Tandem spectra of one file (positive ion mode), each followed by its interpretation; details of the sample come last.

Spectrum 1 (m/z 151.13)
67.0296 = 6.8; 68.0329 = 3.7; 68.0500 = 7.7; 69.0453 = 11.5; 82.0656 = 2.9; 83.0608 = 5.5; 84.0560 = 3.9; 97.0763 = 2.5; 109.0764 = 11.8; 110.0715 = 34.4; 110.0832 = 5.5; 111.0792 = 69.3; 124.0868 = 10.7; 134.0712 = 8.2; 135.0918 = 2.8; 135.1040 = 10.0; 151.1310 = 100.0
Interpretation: Unassigned. tR 0.8 min.

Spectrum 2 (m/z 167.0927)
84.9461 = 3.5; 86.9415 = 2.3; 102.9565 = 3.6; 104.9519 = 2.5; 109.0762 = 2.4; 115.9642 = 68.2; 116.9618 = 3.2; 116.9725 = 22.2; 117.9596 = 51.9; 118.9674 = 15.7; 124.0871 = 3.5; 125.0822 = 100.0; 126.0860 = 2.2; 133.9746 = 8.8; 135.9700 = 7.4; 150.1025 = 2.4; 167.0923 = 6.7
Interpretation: Likely inorganic or metal-containing ion. Estimated probability 0.80. tR 0.8 min.

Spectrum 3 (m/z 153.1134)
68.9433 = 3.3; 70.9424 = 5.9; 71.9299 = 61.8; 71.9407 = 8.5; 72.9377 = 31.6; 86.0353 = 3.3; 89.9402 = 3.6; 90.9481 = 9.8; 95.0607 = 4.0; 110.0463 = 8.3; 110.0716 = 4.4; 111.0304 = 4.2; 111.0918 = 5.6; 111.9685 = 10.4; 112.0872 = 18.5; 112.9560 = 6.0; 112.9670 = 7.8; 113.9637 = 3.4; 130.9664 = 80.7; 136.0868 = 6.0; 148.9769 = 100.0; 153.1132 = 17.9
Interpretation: By mass alone: 136.0868 C7H10N3+, 112.0872 C5H10N3+, 111.0918 C6H11N2+. tR 0.8 min.

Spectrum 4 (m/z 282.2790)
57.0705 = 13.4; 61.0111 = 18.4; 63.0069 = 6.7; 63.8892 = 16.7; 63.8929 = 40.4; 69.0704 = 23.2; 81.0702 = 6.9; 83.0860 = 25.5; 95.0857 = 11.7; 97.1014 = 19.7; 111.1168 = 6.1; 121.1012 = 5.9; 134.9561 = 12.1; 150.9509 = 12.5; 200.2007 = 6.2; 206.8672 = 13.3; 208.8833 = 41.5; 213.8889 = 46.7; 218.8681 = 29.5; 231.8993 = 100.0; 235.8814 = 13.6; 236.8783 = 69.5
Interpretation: By mass alone: 111.1168 C8H15+, 97.1014 C7H13+, 95.0857 C7H11+, 83.0860 C6H11+, 81.0702 C6H9+, 69.0704 C5H9+, 57.0705 C4H9+. tR 0.8 min.

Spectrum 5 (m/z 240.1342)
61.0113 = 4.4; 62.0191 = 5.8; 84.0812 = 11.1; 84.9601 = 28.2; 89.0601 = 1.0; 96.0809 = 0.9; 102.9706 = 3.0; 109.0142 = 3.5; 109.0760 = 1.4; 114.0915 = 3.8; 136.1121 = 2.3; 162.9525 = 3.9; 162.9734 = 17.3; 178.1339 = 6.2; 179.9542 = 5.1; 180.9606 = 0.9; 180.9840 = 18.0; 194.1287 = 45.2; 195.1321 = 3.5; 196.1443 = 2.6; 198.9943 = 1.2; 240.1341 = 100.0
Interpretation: By mass alone: 136.1121 C9H14N+, 114.0915 C6H12NO+, 84.0812 C5H10N+. tR 1.0 min.

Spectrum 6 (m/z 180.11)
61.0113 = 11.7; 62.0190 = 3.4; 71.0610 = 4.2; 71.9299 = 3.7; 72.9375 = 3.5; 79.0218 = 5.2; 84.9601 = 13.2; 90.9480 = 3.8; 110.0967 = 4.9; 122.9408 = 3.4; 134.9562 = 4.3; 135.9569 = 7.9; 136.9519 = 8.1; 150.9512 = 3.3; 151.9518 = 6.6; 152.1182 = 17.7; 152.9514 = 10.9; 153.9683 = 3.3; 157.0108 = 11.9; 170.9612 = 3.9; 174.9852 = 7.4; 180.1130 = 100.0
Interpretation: By mass alone: 110.0967 C7H12N+, 71.0610 C3H7N2+. tR 1.0 min.

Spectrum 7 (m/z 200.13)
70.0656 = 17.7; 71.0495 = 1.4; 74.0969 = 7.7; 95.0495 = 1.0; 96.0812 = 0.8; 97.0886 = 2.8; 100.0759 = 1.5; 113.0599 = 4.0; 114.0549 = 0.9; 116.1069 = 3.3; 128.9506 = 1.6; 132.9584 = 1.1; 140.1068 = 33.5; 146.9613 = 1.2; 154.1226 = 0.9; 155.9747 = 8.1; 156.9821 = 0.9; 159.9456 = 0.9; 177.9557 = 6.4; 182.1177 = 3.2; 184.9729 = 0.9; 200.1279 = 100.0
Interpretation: By mass alone: 116.1069 C6H14NO+, 113.0599 C6H9O2+, 74.0969 C4H12N+, 70.0656 C4H8N+. tR 1.1 min.

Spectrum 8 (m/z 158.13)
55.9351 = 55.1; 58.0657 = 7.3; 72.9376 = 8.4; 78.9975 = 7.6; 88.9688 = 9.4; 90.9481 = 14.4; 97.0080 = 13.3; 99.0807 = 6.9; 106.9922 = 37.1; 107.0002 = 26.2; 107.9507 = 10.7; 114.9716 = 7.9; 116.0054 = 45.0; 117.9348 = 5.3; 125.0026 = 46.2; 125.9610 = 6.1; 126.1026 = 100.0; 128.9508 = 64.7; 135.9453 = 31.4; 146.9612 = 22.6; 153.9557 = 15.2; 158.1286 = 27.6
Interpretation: By mass alone: 126.1026 C6H12N3+, 99.0807 C6H11O+, 58.0657 C3H8N+. tR 1.1 min.

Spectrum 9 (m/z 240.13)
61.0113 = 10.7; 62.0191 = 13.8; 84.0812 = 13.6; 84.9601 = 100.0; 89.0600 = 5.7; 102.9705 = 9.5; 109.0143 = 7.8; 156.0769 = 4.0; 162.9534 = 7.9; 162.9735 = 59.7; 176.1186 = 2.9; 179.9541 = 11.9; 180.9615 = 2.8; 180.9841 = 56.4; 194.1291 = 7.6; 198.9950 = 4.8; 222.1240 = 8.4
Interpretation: Unassigned. tR 1.1 min.

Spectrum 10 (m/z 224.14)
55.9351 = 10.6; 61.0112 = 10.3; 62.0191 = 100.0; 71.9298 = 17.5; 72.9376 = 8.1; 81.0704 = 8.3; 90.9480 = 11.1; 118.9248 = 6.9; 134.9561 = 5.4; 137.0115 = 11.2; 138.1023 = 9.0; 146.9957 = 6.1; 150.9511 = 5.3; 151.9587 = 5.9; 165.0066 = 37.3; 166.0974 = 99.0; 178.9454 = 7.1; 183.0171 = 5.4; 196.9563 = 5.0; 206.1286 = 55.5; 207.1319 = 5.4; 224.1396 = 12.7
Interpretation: By mass alone: 166.0974 C8H12N3O+, 138.1023 C7H12N3+, 81.0704 C6H9+. tR 1.1 min.

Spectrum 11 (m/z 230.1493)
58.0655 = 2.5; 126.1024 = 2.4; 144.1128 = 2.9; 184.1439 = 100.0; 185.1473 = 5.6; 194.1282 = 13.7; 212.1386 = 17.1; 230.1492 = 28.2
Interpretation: No confident match or formula. tR 1.2 min.

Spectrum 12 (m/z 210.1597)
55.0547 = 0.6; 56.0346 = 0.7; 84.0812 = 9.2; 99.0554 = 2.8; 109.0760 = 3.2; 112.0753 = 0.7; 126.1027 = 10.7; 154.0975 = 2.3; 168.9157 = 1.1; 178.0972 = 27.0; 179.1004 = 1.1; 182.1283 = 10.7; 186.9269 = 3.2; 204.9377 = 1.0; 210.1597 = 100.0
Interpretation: By mass alone: 154.0975 C7H12N3O+, 126.1027 C6H12N3+, 109.0760 C6H9N2+, 99.0554 C4H7N2O+, 84.0812 C5H10N+. tR 1.2 min.

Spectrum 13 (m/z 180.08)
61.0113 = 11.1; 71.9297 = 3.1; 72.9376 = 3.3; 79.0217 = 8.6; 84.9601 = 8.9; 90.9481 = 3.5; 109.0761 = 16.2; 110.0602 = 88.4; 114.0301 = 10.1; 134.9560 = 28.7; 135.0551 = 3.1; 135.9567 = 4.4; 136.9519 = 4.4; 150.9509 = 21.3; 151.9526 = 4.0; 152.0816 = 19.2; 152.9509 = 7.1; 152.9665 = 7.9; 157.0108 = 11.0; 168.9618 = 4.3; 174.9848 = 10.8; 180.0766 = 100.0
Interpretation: Not annotated. tR 1.2 min.

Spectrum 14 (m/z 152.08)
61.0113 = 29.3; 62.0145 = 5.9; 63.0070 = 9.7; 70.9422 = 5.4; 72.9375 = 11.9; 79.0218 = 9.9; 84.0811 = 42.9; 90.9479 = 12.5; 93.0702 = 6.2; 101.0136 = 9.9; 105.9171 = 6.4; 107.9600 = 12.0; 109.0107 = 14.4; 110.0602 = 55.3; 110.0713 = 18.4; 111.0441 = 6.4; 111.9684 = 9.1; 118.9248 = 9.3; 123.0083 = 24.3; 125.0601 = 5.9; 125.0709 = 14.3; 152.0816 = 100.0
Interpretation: By mass alone: 125.0709 C6H9N2O+, 110.0713 C5H8N3+, 84.0811 C5H10N+. tR 1.3 min.

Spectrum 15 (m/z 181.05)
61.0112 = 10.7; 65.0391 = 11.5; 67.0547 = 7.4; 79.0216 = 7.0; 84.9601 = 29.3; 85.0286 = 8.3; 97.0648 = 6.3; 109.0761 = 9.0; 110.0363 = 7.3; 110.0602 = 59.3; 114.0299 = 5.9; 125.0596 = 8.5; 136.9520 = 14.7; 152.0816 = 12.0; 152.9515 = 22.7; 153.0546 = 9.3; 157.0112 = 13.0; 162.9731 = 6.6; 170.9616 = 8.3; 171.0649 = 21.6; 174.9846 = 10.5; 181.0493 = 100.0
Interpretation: By mass alone: 153.0546 C8H9O3+, 125.0596 C7H9O2+, 85.0286 C4H5O2+, 67.0547 C5H7+, 65.0391 C5H5+. tR 1.3 min.

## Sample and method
Sample origin: Euphorbiaceae
Mass spectrometer: Q-Exactive Plus
Preparation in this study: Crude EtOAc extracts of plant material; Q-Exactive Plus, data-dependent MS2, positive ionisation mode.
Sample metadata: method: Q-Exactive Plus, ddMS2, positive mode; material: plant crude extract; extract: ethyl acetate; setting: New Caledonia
Study: New Caledonian Euphorbiaceae part1
Keywords: euphorbiaceae, new-caledonia
Accession: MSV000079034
